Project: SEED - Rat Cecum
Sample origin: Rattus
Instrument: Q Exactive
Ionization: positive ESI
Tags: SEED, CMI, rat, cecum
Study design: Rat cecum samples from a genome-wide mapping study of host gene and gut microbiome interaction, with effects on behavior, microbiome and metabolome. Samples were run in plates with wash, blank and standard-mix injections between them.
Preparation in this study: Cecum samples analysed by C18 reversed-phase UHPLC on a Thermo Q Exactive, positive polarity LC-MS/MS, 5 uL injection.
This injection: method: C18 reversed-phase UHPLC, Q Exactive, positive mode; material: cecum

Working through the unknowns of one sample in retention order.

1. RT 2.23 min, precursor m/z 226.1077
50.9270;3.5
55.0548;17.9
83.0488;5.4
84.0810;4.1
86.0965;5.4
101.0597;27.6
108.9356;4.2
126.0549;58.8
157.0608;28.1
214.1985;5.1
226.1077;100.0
Best ion formula, uncertain: C11H16NO4+. Estimated probability 0.63.
Fragment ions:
  226.1077 precursor
  126.0549 C6H8NO2+ (loss of C5H8O2)
  101.0597 C5H9O2+ (loss of C6H7NO2)
  86.0965 C5H12N+ (loss of C6H4O4)
  84.0810 C5H10N+ (loss of C6H6O4)
  83.0488 C5H7O+ (loss of C6H9NO3)
  55.0548 C4H7+ (loss of C7H9NO4)
Possible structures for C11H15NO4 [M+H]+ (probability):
  5-(3-hydroxy-2-methyl-4-oxo-1-pyridinyl)pentanoic acid, Cc1c(O)c(=O)ccn1CCCCC(=O)O: 0.35
  something else: 0.65

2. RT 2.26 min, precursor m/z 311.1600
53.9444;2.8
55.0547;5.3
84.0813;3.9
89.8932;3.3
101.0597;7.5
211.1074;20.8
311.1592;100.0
C15H23N2O5+; most likely C15H22N2O5 as [M+H]+. No structure assigned. A better scan would help confirm this. Estimated probability 0.75.
Fragment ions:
  311.1592 precursor
  211.1074 C10H15N2O3+ (loss of C5H8O2)
  101.0597 C5H9O2+
  84.0813 C5H10N+
  55.0547 C4H7+

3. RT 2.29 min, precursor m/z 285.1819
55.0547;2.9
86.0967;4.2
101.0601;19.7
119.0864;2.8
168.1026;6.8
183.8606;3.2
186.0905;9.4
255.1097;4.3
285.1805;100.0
Best ion formula, uncertain: C14H25N2O4+. A better scan would help confirm this. Estimated probability 0.59.
Fragment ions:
  285.1805 precursor
  186.0905 C12H12NO+ (loss of C2H13NO3)
  168.1026 C9H14NO2+ (loss of C5H11NO2)
  119.0864 C9H11+ (loss of C5H14N2O4)
  101.0601 C5H9O2+ (loss of C9H16N2O2)
  86.0967 C5H12N+ (loss of C9H13NO4)
  55.0547 C4H7+
